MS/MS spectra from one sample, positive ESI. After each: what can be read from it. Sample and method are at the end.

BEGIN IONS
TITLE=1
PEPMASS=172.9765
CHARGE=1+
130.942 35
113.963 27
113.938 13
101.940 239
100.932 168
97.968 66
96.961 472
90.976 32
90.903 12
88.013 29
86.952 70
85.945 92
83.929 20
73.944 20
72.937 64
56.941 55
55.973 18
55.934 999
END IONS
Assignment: Likely inorganic or metal-containing ion. Estimated probability 0.80. Observed at 19.2 min.

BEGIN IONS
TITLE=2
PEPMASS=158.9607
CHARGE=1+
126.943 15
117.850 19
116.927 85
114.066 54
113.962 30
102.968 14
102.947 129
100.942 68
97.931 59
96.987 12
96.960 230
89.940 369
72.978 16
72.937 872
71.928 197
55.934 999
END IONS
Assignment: Likely inorganic or metal-containing ion. Estimated probability 0.80. Observed at 19.7 min.

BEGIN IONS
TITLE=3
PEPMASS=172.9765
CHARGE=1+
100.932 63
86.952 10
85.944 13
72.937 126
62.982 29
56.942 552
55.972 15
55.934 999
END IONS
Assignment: Likely inorganic or metal-containing ion. Estimated probability 0.80. Observed at 20.0 min.

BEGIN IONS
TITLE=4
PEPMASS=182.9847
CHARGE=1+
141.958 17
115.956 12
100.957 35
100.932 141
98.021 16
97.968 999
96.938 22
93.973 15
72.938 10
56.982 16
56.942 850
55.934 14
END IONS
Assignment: Reads as iron adduct ion (FeC5H7N2O2+). Estimated probability 0.81. Observed at 19.5 min.

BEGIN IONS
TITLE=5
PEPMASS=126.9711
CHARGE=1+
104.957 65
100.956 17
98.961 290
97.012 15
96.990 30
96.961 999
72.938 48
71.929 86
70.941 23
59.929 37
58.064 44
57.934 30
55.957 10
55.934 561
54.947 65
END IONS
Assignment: Likely inorganic or metal-containing ion. Estimated probability 0.80. Observed at 19.4 min.

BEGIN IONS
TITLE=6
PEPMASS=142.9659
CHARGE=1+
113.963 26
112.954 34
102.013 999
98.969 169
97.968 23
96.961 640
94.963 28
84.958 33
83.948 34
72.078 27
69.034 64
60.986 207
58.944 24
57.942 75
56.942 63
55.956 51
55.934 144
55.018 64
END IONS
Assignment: Ion formula probably C3H5Cl2O2+. Much of the strong signal is not assigned to this ion. Observed at 19.3 min.

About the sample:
Organism or sample type: Aspergillus section Flavi
Acquired on: Agilent Quadrupole Time-of-Flight LC/MS
Sample: medium: Czapek yeast agar (CYA); material: agar culture plugs; time: 7 days; extract: isopropanol:ethyl acetate (1:3) with 1% formic acid
Project: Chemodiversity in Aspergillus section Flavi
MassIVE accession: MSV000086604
